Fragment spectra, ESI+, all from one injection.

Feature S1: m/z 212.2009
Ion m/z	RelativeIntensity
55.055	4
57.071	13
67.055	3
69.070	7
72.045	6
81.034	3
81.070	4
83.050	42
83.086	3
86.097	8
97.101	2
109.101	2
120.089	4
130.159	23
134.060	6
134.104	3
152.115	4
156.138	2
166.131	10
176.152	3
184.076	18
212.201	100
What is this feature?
Small ions: 130.159 C8H20N+, 109.101 C8H13+, 97.101 C7H13+, 86.097 C5H12N+, 83.086 C6H11+, 83.050 C5H7O+, 81.070 C6H9+, 72.045 C3H6NO+, 69.070 C5H9+, 67.055 C5H7+. Commonly read as 86.097 (leucine or isoleucine immonium), though other structures fit. Formula: undetermined. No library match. Observed at 9.6 min.

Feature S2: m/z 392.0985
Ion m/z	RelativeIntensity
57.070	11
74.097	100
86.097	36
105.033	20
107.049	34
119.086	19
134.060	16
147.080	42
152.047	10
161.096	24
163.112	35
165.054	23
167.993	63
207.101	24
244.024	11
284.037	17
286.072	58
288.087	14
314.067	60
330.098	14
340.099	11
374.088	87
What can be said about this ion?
Losses from the precursor: H2O to 374.088. Small ions: 161.096 C11H13O+, 119.086 C9H11+, 107.049 C7H7O+, 105.033 C7H5O+, 86.097 C5H12N+, 74.097 C4H12N+, 57.070 C4H9+. Commonly read as 105.033 (benzoyl), 86.097 (leucine or isoleucine immonium), though other structures fit. Formula: undetermined. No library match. Observed at 9.6 min.

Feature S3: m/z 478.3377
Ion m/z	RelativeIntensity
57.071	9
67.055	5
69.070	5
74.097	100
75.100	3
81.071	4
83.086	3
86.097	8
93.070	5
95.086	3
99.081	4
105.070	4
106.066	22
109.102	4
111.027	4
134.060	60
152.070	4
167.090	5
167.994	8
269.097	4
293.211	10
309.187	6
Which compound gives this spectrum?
Candidate ion formulas, none certain: C24H48NO8+ (score 0.72, explains 62%). Assuming C24H48NO8+: fragments: 109.102 C8H13+, 105.070 C8H9+, 93.070 C7H9+, 81.071 C6H9+, 69.070 C5H9+, 67.055 C5H7+, 57.071 C4H9+. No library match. Observed at 9.6 min.

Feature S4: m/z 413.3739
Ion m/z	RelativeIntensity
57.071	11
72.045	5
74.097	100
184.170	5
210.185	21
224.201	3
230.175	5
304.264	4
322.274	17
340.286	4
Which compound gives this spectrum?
Candidate ion formulas, none certain: C24H49N2O3+ (score 0.69, explains 58%). Top candidate: [M+H]+ of C24H48N2O3. Assuming C24H49N2O3+: fragment formulas: 230.175 C12H24NO3+, 210.185 C13H24NO+, 184.170 C11H22NO+, 74.097 C4H12N+, 72.045 C3H6NO+, 57.071 C4H9+. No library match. Observed at 9.6 min.

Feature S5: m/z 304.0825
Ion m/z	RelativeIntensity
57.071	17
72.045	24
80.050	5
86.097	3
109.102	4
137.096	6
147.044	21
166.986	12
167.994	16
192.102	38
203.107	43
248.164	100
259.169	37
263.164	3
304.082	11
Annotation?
Small ions: 80.050 C5H6N+, 72.045 C3H6NO+. Formula: undetermined. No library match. Observed at 9.6 min.

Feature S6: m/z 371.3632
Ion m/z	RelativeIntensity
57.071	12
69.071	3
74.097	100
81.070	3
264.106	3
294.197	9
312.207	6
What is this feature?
Ion formula probably C22H47N2O2+. Observed at 9.6 min.
Annotated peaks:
  57.071 C4H9+
  74.097 C4H12N+

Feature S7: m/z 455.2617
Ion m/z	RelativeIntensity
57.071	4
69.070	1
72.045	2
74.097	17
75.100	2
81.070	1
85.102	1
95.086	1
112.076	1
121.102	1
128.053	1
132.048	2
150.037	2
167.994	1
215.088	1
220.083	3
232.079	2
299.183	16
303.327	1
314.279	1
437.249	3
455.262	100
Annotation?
Small ions: 121.102 C9H13+, 112.076 C6H10NO+, 95.086 C7H11+, 85.102 C6H13+, 81.070 C6H9+, 74.097 C4H12N+, 72.045 C3H6NO+, 69.070 C5H9+. Formula: undetermined. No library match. Observed at 9.7 min.

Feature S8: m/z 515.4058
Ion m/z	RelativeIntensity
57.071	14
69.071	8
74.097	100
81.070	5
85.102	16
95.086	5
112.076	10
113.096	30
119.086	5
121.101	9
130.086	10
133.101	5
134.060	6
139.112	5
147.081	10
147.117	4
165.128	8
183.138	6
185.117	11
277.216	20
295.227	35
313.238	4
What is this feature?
Candidate ion formulas, none certain: C28H55N2O6+ (score 0.68, explains 88%). Assuming C28H55N2O6+: peaks explained: 295.227 C18H31O3+, 277.216 C18H29O2+, 185.117 C10H17O3+, 183.138 C11H19O2+, 165.128 C11H17O+, 147.117 C11H15+, 147.081 C10H11O+, 139.112 C9H15O+, 134.060 C8H8NO+, 133.101 C10H13+, 130.086 C6H12NO2+, 121.101 C9H13+, 119.086 C9H11+, 113.096 C7H13O+, 112.076 C6H10NO+, 95.086 C7H11+, 85.102 C6H13+, 81.070 C6H9+, 74.097 C4H12N+, 69.071 C5H9+, 57.071 C4H9+. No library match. Observed at 9.7 min.

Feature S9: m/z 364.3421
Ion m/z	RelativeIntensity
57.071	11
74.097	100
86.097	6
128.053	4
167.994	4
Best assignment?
Small ions: 86.097 C5H12N+, 74.097 C4H12N+. Formula: undetermined. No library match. Observed at 9.7 min.

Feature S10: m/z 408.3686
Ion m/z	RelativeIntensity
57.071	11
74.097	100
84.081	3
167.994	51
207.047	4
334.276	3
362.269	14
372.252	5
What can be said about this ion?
Ion formula probably C22H50NO5+. The call may need more than this one scan. Observed at 9.7 min.
Annotated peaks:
  57.071 C4H9+

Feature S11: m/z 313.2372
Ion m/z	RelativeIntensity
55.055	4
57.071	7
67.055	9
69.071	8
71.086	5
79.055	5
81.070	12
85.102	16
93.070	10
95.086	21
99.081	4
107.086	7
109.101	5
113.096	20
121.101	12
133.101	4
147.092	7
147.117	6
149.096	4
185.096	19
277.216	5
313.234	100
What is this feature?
Losses from the precursor: 2 H2O to 277.216. Small ions: 147.092 C9H11N2+, 121.101 C9H13+, 113.096 C7H13O+, 109.101 C8H13+, 107.086 C8H11+, 99.081 C6H11O+, 95.086 C7H11+, 93.070 C7H9+, 85.102 C6H13+, 81.070 C6H9+, 79.055 C6H7+, 71.086 C5H11+, 69.071 C5H9+, 67.055 C5H7+. Formula: undetermined. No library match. Observed at 9.7 min.

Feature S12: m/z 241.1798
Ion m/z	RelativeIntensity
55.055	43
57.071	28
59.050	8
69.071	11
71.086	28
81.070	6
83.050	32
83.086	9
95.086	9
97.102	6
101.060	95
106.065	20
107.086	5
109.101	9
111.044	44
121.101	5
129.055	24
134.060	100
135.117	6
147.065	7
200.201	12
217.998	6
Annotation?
The ion is C14H25O3+. Observed at 9.7 min.
Annotated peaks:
  55.055 C4H7+
  57.071 C4H9+
  59.050 C3H7O+
  69.071 C5H9+
  71.086 C5H11+
  81.070 C6H9+
  83.050 C5H7O+
  83.086 C6H11+
  95.086 C7H11+
  97.102 C7H13+
  101.060 C5H9O2+
  107.086 C8H11+
  109.101 C8H13+
  111.044 C6H7O2+
  121.101 C9H13+
  129.055 C6H9O3+
  135.117 C10H15+

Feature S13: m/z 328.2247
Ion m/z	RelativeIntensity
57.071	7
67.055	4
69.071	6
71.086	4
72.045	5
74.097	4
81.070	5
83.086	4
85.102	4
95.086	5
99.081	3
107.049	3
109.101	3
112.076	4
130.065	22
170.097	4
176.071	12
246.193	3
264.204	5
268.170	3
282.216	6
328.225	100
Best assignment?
Tentatively CN(C)C(=O)CCc1cc(C(C)(C)C)c(O)c(C(C)(C)C)c1 (C19H31NO2, [M+Na]+). Class: Benzene and substituted derivatives. This ion alone may not settle the call. Observed at 9.7 min.
Annotated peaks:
  57.071 C4H9+
  67.055 C5H7+
  69.071 C5H9+
  71.086 C5H11+
  72.045 C3H6NO+
  74.097 C4H12N+
  81.070 C6H9+
  83.086 C6H11+
  85.102 C6H13+
  95.086 C7H11+
  99.081 C6H11O+
  107.049 C7H7O+
  109.101 C8H13+
  112.076 C6H10NO+
  130.065 C9H8N+
  170.097 C12H12N+
  328.225 C19H31NNaO2+ (precursor)

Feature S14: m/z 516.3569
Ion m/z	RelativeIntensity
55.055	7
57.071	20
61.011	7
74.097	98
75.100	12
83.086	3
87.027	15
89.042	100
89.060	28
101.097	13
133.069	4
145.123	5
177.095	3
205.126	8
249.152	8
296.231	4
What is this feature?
Ion formula probably C24H54NO8S+. Observed at 9.8 min.
Annotated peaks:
  55.055 C4H7+
  57.071 C4H9+
  61.011 C2H5S+
  87.027 C4H7S+
  89.042 C4H9S+
  89.060 C4H9O2+
  101.097 C6H13O+
  145.123 C8H17O2+
  205.126 C10H21O2S+

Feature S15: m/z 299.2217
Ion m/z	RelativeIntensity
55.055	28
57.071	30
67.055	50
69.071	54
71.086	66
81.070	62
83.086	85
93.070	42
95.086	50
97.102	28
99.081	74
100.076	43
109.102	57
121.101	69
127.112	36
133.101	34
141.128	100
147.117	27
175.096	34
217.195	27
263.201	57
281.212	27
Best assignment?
Likely formula C17H30O4 ([M+H]+, ion C17H31O4+). Observed at 9.8 min.
Annotated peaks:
  55.055 C4H7+
  57.071 C4H9+
  67.055 C5H7+
  69.071 C5H9+
  71.086 C5H11+
  81.070 C6H9+
  83.086 C6H11+
  93.070 C7H9+
  95.086 C7H11+
  97.102 C7H13+
  99.081 C6H11O+
  109.102 C8H13+
  121.101 C9H13+
  127.112 C8H15O+
  133.101 C10H13+
  141.128 C9H17O+
  147.117 C11H15+
  175.096 C8H15O4+
  217.195 C16H25+ (CH6O4 lost)
  263.201 C17H27O2+ (2 H2O lost)
  281.212 C17H29O3+ (H2O lost)

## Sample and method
Acquired on: Q Exactive HF
Study design: Exo-metabolomics of culture supernatant from iron oxidizing bacteria, compared with medium blanks. Supernatants were solid phase extracted and analysed by untargeted LC-MS/MS.
Preparation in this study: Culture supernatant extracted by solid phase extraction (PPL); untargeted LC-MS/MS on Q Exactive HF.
Sample: extract: solid phase extraction (PPL); material: culture supernatant
Title: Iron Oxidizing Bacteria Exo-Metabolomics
